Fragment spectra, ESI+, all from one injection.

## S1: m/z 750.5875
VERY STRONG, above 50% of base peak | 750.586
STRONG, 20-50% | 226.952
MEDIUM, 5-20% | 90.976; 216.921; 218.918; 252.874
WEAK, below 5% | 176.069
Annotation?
Composition C42H81NNaO8+; not identified further. Another ion of the same compound would help confirm this. Elutes at 10.6 min.

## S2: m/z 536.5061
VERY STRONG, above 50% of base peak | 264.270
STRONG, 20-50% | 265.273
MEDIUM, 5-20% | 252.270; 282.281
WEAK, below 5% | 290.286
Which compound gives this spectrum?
Best ion formula, uncertain: C34H66NO3+. This scan alone may not settle the call. Elutes at 10.8 min.

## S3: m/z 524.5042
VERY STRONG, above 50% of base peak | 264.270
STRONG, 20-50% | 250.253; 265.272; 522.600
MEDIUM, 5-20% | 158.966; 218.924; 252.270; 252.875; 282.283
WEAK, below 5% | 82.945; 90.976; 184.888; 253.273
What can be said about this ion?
Composition C33H66NO3+; not identified further. This scan alone may not settle the call. Elutes at 10.7 min.

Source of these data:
Source: Kyphosus vaigiensis
Instrument: maXis
Preparation in this study: Gut section extracts analysed by untargeted LC-MS/MS on a maXis qTOF instrument; extraction blanks included.
Setting: farmed
Material: pyloric caeca
Treatment: mixed Sargassum and Gracilaria diet
Data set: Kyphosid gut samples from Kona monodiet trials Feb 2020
